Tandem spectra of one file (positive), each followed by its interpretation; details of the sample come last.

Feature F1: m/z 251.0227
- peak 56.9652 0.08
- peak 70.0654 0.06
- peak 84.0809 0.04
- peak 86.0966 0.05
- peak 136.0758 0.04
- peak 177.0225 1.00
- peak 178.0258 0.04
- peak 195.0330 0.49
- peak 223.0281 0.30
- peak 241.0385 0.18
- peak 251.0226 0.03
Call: Probably not a sample metabolite as such: calcium adduct ion, CaC10H11O5+. Estimated probability 0.95. Elutes at 2.3 min.

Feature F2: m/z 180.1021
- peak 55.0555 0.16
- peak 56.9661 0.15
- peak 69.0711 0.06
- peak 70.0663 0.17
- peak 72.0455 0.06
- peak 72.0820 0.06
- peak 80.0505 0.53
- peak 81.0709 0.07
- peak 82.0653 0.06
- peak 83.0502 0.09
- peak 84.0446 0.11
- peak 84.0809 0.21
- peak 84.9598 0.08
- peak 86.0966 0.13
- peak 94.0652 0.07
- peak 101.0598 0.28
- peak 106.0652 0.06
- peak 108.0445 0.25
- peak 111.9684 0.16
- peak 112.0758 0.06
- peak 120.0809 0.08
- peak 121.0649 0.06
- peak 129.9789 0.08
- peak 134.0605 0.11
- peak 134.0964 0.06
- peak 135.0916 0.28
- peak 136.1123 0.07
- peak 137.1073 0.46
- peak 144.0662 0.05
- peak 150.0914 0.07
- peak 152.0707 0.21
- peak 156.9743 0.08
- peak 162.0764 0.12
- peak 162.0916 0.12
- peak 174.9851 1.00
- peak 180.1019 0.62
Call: Composition C10H14NO2+; not identified further. This scan alone may not settle the call. Elutes at 2.3 min.

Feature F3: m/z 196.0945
- peak 56.9653 0.13
- peak 70.0655 0.09 = C4H8N+
- peak 72.0811 1.00 = C4H10N+
- peak 81.0699 0.05 = C6H9+
- peak 82.0653 0.27 = C5H8N+
- peak 84.0809 0.31 = C5H10N+
- peak 84.9598 0.08
- peak 86.0965 0.09 = C5H12N+
- peak 89.0598 0.44 = C4H9O2+
- peak 91.0545 0.04 = C7H7+
- peak 93.0697 0.04 = C7H9+
- peak 94.0651 0.04 = C6H8N+
- peak 95.0491 0.04 = C6H7O+
- peak 98.0600 0.04
- peak 111.0440 0.05 = C6H7O2+ (C2H8NNaO lost)
- peak 113.9634 0.04
- peak 120.0807 0.09 = C8H10N+ (H5NaO3 lost)
- peak 123.0917 0.04
- peak 133.0862 0.09
- peak 134.0968 0.10
- peak 136.0758 0.14 = C8H10NO+ (H5NaO2 lost)
- peak 136.1122 0.04
- peak 137.0344 0.04
- peak 150.0074 0.12
- peak 150.0915 0.17
- peak 150.1278 0.10
- peak 154.0863 0.04 = C8H12NO2+ (H3NaO lost)
- peak 155.0445 0.11
- peak 168.0180 0.04
- peak 168.1021 0.12
- peak 169.0973 0.05
- peak 177.0226 0.06
- peak 178.1229 0.05
- peak 179.0819 0.06
- peak 179.1544 0.30
- peak 196.0954 0.21 = C8H15NNaO3+ precursor
Call: Likely formula C8H15NO3 ([M+Na]+, ion C8H15NNaO3+). Likely class: Carboxylic acids and derivatives. Another ion of the same compound would help confirm this. Estimated probability 0.90. Elutes at 2.3 min.

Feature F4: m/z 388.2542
- peak 86.0965 0.06
- peak 87.0441 0.10 = C4H7O2+
- peak 89.0597 1.00 = C4H9O2+ from *CCOCCO
- peak 103.0390 0.05 = C4H7O3+
- peak 131.0703 0.04
- peak 133.0860 0.55
- peak 177.1122 0.15 = C8H17O4+ from *CCOCCOCCOCCO
- peak 323.1963 0.03
- peak 371.2275 0.13 = C16H35O9+ (NH3 lost)
Call: [M+NH4]+ of C16H34O9, probably Octaethylene glycol, OCCOCCOCCOCCOCCOCCOCCOCCO. Likely class: Organooxygen compounds. Estimated probability 0.89. Elutes at 2.3 min.
Candidates for C16H34O9 [M+NH4]+, with the chance of each: Octaethylene glycol, OCCOCCOCCOCCOCCOCCOCCOCCO 0.89; other 0.11

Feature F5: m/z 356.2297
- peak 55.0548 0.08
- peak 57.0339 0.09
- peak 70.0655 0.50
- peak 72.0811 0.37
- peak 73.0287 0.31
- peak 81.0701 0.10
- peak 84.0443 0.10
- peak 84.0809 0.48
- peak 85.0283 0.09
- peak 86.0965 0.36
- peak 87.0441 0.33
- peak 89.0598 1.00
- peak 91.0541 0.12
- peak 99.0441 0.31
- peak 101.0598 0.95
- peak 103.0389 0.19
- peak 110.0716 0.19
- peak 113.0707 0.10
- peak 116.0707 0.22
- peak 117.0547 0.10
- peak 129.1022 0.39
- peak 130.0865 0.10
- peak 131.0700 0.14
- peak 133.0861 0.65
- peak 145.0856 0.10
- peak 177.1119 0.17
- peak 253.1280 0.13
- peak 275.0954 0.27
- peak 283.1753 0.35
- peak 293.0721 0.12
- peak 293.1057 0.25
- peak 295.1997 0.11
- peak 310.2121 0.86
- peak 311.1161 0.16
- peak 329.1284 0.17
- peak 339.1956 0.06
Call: By mass alone: 130.0865 C6H12NO2+, 129.1022 C6H13N2O+, 117.0547 C5H9O3+, 116.0707 C5H10NO2+, 113.0707 C5H9N2O+, 103.0389 C4H7O3+, 101.0598 C5H9O2+, 99.0441 C5H7O2+, 91.0541 C7H7+, 89.0598 C4H9O2+, 87.0441 C4H7O2+, 86.0965 C5H12N+, 85.0283 C4H5O2+, 84.0809 C5H10N+, 84.0443 C4H6NO+, 81.0701 C6H9+, 73.0287 C3H5O2+, 72.0811 C4H10N+, 70.0655 C4H8N+, 57.0339 C3H5O+, 55.0548 C4H7+. Often a marker: 89.0598 (polyethylene glycol unit), 86.0965 (leucine or isoleucine immonium), 84.0809 (lysine or pipecolate immonium); isomers are possible. Elutes at 2.4 min.

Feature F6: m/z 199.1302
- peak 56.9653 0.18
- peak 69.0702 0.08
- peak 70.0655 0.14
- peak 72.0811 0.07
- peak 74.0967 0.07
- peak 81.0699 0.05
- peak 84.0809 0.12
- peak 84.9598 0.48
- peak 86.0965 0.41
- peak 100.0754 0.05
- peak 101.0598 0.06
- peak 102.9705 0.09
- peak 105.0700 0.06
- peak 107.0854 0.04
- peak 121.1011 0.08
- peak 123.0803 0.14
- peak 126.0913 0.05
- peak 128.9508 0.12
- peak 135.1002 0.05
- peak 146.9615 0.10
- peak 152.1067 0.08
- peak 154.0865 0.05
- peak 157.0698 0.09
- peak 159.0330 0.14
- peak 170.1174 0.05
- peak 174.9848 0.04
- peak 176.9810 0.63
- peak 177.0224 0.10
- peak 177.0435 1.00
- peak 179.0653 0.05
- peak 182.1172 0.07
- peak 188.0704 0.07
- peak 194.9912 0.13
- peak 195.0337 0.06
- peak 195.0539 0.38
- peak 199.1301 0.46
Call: By mass alone: 154.0865 C8H12NO2+, 74.0967 C4H12N+. Elutes at 2.2 min.

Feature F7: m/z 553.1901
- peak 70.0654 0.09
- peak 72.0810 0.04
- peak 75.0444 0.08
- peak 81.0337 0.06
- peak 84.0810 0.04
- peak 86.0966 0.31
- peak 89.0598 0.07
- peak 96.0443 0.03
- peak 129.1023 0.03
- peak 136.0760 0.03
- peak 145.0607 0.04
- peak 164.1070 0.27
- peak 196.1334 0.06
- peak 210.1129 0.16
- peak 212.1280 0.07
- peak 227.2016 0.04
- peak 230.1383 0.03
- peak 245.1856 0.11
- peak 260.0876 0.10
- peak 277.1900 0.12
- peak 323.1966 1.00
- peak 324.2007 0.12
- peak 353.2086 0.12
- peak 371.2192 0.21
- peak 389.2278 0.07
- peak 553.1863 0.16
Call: Formula candidates: C20H34N4O12P+ (score 0.08, explains 100%). By mass alone: 164.1070 C10H14NO+, 89.0598 C4H9O2+, 86.0966 C5H12N+, 81.0337 C5H5O+, 75.0444 C3H7O2+, 70.0654 C4H8N+. Often a marker: 86.0966 (leucine or isoleucine immonium); isomers are possible. Elutes at 2.4 min.

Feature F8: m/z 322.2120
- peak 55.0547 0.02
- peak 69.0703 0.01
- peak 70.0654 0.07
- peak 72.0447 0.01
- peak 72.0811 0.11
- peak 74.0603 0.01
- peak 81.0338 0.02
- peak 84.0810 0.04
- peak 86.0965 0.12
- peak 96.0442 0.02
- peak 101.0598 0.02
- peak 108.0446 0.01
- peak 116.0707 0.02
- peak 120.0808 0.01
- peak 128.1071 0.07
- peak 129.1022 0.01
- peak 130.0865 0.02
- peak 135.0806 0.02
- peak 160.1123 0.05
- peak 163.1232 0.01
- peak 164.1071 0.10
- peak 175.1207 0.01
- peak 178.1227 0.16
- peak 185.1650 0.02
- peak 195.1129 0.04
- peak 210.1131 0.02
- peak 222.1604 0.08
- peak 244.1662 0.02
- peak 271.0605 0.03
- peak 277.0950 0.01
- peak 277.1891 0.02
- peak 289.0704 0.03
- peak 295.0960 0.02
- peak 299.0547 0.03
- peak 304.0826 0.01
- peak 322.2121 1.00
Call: Formula candidates: C17H28N3O3+ (score 0.53, explains 81%). If right, neutral C17H27N3O3, [M+H]+. Under C17H28N3O3+: peaks explained: 244.1662 C11H22N3O3+, 222.1604 C12H20N3O+, 210.1131 C11H16NO3+, 195.1129 C10H15N2O2+, 185.1650 C10H21N2O+, 178.1227 C11H16NO+, 164.1071 C10H14NO+, 163.1232 C10H15N2+, 160.1123 C11H14N+, 135.0806 C9H11O+, 130.0865 C6H12NO2+, 129.1022 C6H13N2O+, 128.1071 C7H14NO+, 120.0808 C8H10N+, 116.0707 C5H10NO2+, 108.0446 C6H6NO+, 101.0598 C5H9O2+, 96.0442 C5H6NO+, 86.0965 C5H12N+, 84.0810 C5H10N+, 81.0338 C5H5O+, 74.0603 C3H8NO+, 72.0811 C4H10N+, 72.0447 C3H6NO+, 70.0654 C4H8N+, 69.0703 C5H9+, 55.0547 C4H7+. Mass differences fit C6H6 to 244.1662. Elutes at 2.3 min.

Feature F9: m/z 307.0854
- peak 60.0448 0.01
- peak 65.0389 0.04 = C5H5+
- peak 70.0654 0.05 = C4H8N+
- peak 72.0811 0.02 = C4H10N+
- peak 84.0809 0.02 = C5H10N+
- peak 86.0965 0.04
- peak 93.0335 0.06 = C6H5O+
- peak 95.0604 0.02 = C5H7N2+
- peak 107.0854 0.01
- peak 108.0443 0.03 = C6H6NO+
- peak 110.0713 0.04 = C5H8N3+
- peak 120.0444 0.08 = C7H6NO+ from *c1ccc(NC=O)cc1
- peak 122.0713 0.03 = C6H8N3+ from *Nc1nc(C)cc(C)n1
- peak 123.0791 0.12 = C6H9N3+•
- peak 124.0870 0.35 = C6H10N3+ from *Nc1nc(C)cc(C)n1
- peak 136.0394 0.11 = C7H6NO2+
- peak 136.0758 0.01
- peak 138.0549 0.05 = C7H8NO2+
- peak 144.1020 0.03
- peak 148.0506 0.10 = C7H6N3O+
- peak 164.1070 0.05 = C10H14NO+
- peak 184.0064 0.24 = C7H6NO3S+ from *S(=O)(=O)c1ccc(NC=O)cc1
- peak 186.0328 0.01
- peak 204.0439 0.41 = C6H10N3O3S+
- peak 205.0465 0.01
- peak 213.1133 0.01
- peak 229.1547 0.02
- peak 241.1084 0.16 = C13H13N4O+ (H2O2S lost)
- peak 307.0854 1.00 = C13H15N4O3S+ precursor
Call: [M+H]+ of C13H14N4O3S, probably Cc1cc(C)nc(NS(=O)(=O)c2ccc(NC=O)cc2)n1. Likely class: Benzene and substituted derivatives. Estimated probability 0.72. Elutes at 2.3 min.
Candidates for C13H14N4O3S [M+H]+, with the chance of each: Cc1cc(C)nc(NS(=O)(=O)c2ccc(NC=O)cc2)n1 0.72; other 0.28

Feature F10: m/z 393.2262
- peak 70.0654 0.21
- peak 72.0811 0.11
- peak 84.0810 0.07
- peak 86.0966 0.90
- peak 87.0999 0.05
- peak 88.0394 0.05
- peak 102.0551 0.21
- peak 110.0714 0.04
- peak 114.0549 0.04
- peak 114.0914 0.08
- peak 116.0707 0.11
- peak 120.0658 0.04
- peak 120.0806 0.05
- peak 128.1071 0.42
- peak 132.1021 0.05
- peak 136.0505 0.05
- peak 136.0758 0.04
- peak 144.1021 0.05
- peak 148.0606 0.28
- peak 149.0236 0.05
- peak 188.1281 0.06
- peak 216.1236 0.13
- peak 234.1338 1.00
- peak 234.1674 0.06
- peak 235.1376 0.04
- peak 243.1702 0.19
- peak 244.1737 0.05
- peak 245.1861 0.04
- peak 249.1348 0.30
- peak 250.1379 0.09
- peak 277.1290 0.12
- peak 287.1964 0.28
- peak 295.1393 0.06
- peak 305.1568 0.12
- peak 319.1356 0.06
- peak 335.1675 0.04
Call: By mass alone: 144.1021 C7H14NO2+, 132.1021 C6H14NO2+, 128.1071 C7H14NO+, 116.0707 C5H10NO2+, 114.0914 C6H12NO+, 102.0551 C4H8NO2+, 88.0394 C3H6NO2+, 86.0966 C5H12N+, 84.0810 C5H10N+, 72.0811 C4H10N+, 70.0654 C4H8N+. Often a marker: 86.0966 (leucine or isoleucine immonium), 70.0654 (proline immonium); isomers are possible. Elutes at 2.3 min.

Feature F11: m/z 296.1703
- peak 55.0548 0.10 = C4H7+
- peak 56.9653 0.05
- peak 59.0496 0.05 = C3H7O+
- peak 70.0654 0.13
- peak 72.0811 0.38
- peak 80.0497 0.13
- peak 83.0492 0.05 = C5H7O+
- peak 84.0809 0.20
- peak 84.9598 0.05
- peak 86.0966 0.32
- peak 87.0441 0.21 = C4H7O2+
- peak 89.0598 0.25 = C4H9O2+
- peak 101.0599 0.12 = C5H9O2+
- peak 103.0390 0.23 = C4H7O3+
- peak 116.0705 0.07
- peak 120.0809 1.00
- peak 130.0862 0.05
- peak 131.0704 0.09 = C6H11O3+
- peak 133.0857 0.11
- peak 134.0964 0.06
- peak 136.0758 0.29
- peak 139.0871 0.08
- peak 149.1073 0.05
- peak 150.0583 0.10
- peak 150.0913 0.05 = C9H12NO+
- peak 180.1021 0.91 = C10H14NO2+
- peak 195.1131 0.20
- peak 204.1387 0.09
- peak 204.9331 0.05
- peak 230.0699 0.06
- peak 232.9283 0.21
- peak 236.1766 0.07
- peak 248.0806 0.07
- peak 250.9389 0.09
- peak 278.1858 0.14
- peak 279.1409 0.05
Call: Best ion formula, uncertain: C12H26NO7+. This scan alone may not settle the call. Estimated probability 0.73. Elutes at 2.3 min.

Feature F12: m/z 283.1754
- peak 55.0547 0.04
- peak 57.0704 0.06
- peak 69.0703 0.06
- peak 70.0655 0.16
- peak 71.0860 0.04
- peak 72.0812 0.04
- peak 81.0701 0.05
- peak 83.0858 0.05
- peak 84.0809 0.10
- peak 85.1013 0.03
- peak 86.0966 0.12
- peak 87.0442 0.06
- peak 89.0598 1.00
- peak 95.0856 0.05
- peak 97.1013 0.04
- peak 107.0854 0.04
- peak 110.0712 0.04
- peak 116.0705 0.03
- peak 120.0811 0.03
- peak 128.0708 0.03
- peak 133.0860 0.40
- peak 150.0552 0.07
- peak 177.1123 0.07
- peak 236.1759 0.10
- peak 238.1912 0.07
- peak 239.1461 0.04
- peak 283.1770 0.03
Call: Formula candidates: C13H23N4O3+ (score 0.09, explains 88%). By mass alone: 89.0598 C4H9O2+, 86.0966 C5H12N+, 84.0809 C5H10N+, 81.0701 C6H9+, 70.0655 C4H8N+, 69.0703 C5H9+, 57.0704 C4H9+. Often a marker: 89.0598 (polyethylene glycol unit), 70.0655 (proline immonium); isomers are possible. Elutes at 2.3 min.

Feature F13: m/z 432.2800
- peak 70.0655 0.07
- peak 72.0812 0.06
- peak 84.0808 0.05
- peak 86.0966 0.13
- peak 87.0442 0.33 = C4H7O2+
- peak 89.0598 1.00 = C4H9O2+ from *CCOCCO
- peak 90.0630 0.04
- peak 103.0390 0.29 = C4H7O3+
- peak 104.0425 0.05
- peak 107.0704 0.03
- peak 131.0705 0.09 = C6H11O3+
- peak 133.0860 0.68
- peak 134.0893 0.05
- peak 135.0441 0.05 = C8H7O2+
- peak 175.0974 0.05 = C8H15O4+
- peak 177.1124 0.17 = C8H17O4+ from *CCOCCOCCOCCO
- peak 386.2105 0.05
- peak 415.2558 0.07 = C18H39O10+ (NH3 lost)
Call: [M+NH4]+ of C18H38O10, probably Nonaethylene glycol, OCCOCCOCCOCCOCCOCCOCCOCCOCCO. Likely class: Organooxygen compounds. Estimated probability 0.83. Elutes at 2.3 min.
Candidates for C18H38O10 [M+NH4]+, with the chance of each: Nonaethylene glycol, OCCOCCOCCOCCOCCOCCOCCOCCOCCO 0.83; other 0.17

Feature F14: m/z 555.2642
- peak 70.0655 0.01
- peak 86.0965 0.03
- peak 87.0442 0.01 = C4H7O2+
- peak 89.0598 0.02 = C4H9O2+
- peak 133.0858 0.01
- peak 260.0875 0.02
- peak 323.1963 0.01
- peak 324.2013 0.02
- peak 393.2097 0.34 = C16H34NaO9+
- peak 394.2116 0.03
- peak 555.2626 1.00 = C22H44NaO14+ precursor
Call: Likely formula C22H44O14 ([M+Na]+, ion C22H44NaO14+). Estimated probability 0.76. Elutes at 2.2 min.
Candidates for C22H44O14 [M+Na]+, with the chance of each: OCCOCCOCCOCCOCCOCCOCCOCCOC1OC(CO)C(O)C(O)C1O (in silico) 0.18; other 0.82

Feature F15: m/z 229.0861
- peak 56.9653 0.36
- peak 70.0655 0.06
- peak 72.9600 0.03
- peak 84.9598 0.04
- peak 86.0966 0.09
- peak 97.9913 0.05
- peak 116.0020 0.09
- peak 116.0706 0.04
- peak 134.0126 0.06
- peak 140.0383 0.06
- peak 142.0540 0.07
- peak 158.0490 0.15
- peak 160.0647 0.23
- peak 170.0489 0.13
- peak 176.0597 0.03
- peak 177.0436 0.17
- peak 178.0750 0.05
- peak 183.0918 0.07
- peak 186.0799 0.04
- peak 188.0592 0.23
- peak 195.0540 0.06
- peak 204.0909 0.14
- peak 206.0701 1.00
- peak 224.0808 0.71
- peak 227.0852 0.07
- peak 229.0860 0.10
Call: Probably not a sample metabolite as such: calcium adduct ion, CaC8H17N2O3+. Estimated probability 0.58. Elutes at 2.2 min.

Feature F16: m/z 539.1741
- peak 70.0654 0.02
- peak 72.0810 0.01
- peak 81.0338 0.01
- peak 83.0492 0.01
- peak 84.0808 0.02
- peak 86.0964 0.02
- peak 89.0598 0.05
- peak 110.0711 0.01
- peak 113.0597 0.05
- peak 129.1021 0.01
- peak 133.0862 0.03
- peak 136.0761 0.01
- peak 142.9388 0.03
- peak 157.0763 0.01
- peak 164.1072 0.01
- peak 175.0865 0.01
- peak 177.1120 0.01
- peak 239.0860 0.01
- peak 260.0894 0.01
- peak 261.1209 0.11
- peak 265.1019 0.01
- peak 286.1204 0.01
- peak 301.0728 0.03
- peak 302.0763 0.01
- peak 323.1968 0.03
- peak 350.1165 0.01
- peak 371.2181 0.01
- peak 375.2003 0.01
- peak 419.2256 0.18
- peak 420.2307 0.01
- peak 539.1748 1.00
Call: By mass alone: 113.0597 C6H9O2+, 89.0598 C4H9O2+, 86.0964 C5H12N+, 84.0808 C5H10N+, 70.0654 C4H8N+. Often a marker: 89.0598 (polyethylene glycol unit); isomers are possible. Elutes at 2.3 min.

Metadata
Organism: Homo sapiens
Instrument: Q Exactive
Study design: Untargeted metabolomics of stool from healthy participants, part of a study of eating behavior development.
Method: C18 RP-UHPLC, Q Exactive, positive mode
Material: stool
Extract: ethanol-water (9:1)
Clinical group: healthy
Title: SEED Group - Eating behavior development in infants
Tags: Metabolomics
